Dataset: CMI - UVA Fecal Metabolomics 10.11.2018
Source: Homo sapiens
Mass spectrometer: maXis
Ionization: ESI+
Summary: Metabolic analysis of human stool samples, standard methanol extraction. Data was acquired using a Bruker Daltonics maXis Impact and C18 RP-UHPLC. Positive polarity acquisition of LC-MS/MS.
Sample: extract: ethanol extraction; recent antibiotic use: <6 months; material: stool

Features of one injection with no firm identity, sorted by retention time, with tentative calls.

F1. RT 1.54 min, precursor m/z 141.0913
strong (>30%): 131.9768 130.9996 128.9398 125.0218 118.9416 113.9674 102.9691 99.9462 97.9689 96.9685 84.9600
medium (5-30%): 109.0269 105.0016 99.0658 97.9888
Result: Best ion formula, uncertain: C8H13O2+. Some main peaks are unassigned, so the spectrum may be mixed.

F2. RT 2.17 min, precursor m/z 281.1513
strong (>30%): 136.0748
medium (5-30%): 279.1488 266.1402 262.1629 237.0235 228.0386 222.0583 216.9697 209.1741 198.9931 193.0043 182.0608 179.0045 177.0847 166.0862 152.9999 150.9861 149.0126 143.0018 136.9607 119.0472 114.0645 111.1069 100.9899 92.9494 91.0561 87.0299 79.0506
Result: The ion is C14H21N2O4+. A better scan would help confirm this. Some main peaks are unassigned, so the spectrum may be mixed.

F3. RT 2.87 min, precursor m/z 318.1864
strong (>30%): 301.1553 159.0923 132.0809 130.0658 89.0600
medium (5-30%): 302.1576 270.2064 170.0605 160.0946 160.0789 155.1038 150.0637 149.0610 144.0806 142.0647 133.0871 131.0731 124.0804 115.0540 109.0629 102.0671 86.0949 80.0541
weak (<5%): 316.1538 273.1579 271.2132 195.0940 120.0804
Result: Low-mass fragments fit 133.0871 C6H13O3+, 132.0809 C9H10N+, 130.0658 C9H8N+, 89.0600 C4H9O2+. Possible markers: 133.0871 (polyethylene glycol unit), 130.0658 (indole methylene), 89.0600 (polyethylene glycol unit). No confident formula. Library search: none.

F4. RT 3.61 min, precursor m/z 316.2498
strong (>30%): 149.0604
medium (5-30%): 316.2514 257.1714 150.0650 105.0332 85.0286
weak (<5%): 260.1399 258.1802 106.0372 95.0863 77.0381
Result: Best ion formula, uncertain: C17H34NO4+. Confidence 0.69.
Assigned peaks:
316.2514 precursor
149.0604 C9H9O2+
105.0332 C7H5O+
85.0286 C4H5O2+
